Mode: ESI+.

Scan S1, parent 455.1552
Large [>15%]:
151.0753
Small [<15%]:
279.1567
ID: C21H27O11+; most likely C21H26O11 as [M+H]+. No structure assigned. This ion alone may not settle the call. Collision energy 30.
Peak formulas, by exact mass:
  m/z 151.0753 C9H11O2+

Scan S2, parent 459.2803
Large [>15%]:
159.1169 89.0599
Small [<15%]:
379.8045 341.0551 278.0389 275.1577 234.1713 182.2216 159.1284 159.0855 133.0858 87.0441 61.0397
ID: Tentatively decaethylene glycol, OCCOCCOCCOCCOCCOCCOCCOCCOCCOCCO (C20H42O11, [M+H]+). Likely class: Organooxygen compounds. Collision energy 50.
Candidates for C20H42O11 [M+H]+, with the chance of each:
  decaethylene glycol, OCCOCCOCCOCCOCCOCCOCCOCCOCCOCCO, p=58%
  none of these, p=42%
Peak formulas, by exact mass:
  m/z 159.1169 C12H15+
  m/z 133.0858 C6H13O3+
  m/z 89.0599 C4H9O2+
  m/z 87.0441 C4H7O2+

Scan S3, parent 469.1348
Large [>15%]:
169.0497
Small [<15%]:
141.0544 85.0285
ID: Ion formula probably C21H25O12+. Collision energy 50.
Candidates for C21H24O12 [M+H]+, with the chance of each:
  CC(=O)OCC1OC(Oc2ccc(C=O)cc2O)C(OC(C)=O)C(OC(C)=O)C1OC(C)=O, p=7%
  CC(=O)OCC1OC(Oc2ccccc2C(=O)O)C(OC(C)=O)C(OC(C)=O)C1OC(C)=O, p=4%
  CC(=O)OCC1OC(Oc2ccc(C=O)c(O)c2)C(OC(C)=O)C(OC(C)=O)C1OC(C)=O, p=3%
  none of these, p=86%
Peak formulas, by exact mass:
  m/z 169.0497 C8H9O4+

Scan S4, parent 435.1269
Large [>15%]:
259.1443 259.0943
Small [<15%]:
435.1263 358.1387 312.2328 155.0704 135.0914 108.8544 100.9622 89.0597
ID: Ion formula probably C19H24NaO10+. This scan alone may not settle the call. Collision energy 40.
Peak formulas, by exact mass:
  m/z 435.1263 precursor
  m/z 259.0943 C13H16NaO4+

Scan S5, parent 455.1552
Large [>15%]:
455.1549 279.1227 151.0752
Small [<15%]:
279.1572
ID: C21H27O11+; most likely C21H26O11 as [M+H]+. No structure assigned. This ion alone may not settle the call. Collision energy 10.
Peak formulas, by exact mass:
  m/z 455.1549 precursor
  m/z 279.1227 C15H19O5+
  m/z 151.0752 C9H11O2+

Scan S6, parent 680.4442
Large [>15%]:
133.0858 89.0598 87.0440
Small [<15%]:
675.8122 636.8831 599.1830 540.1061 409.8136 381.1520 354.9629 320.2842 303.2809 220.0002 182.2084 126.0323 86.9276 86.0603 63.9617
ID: [M+NH4]+ of C30H62O15; a weak lead is OCCOCCOCCOCCOCCOCCOCCCCOCCOCCOCCOCCOCCOCCOCCO or something close to it. This scan alone may not settle the call. Collision energy 40.
Candidates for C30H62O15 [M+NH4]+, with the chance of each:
  CCOCCOCCOCCOCCOCCOCCOCCOCCOCCOCCOCCOCCOCCOCCO, p=30%
  OCCOCCOCCOCCOCCOCCOCCCCOCCOCCOCCOCCOCCOCCOCCO, p=13%
  none of these, p=57%
Peak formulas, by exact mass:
  m/z 133.0858 C6H13O3+
  m/z 89.0598 C4H9O2+
  m/z 87.0440 C4H7O2+

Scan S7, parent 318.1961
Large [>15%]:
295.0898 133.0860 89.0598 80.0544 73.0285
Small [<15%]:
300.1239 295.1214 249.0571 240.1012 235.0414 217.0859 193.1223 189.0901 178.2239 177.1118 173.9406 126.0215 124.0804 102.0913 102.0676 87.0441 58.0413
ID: Low-mass fragments fit 102.0913 C5H12NO+, 89.0598 C4H9O2+, 87.0441 C4H7O2+, 73.0285 C3H5O2+. Commonly read as 89.0598 (polyethylene glycol unit), though other structures fit. Collision energy 25.

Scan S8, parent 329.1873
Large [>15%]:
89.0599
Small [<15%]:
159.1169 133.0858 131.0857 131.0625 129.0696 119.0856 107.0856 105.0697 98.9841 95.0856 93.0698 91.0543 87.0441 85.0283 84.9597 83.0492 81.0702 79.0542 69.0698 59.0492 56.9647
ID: Low-mass fragments fit 133.0858 C6H13O3+, 119.0856 C9H11+, 107.0856 C8H11+, 105.0697 C8H9+, 95.0856 C7H11+, 93.0698 C7H9+, 91.0543 C7H7+, 89.0599 C4H9O2+, 87.0441 C4H7O2+, 85.0283 C4H5O2+, 83.0492 C5H7O+, 81.0702 C6H9+, 79.0542 C6H7+, 69.0698 C5H9+. Commonly read as 89.0599 (polyethylene glycol unit), though other structures fit. Collision energy 60.

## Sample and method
Species named by the depositors: Homo sapiens
Project: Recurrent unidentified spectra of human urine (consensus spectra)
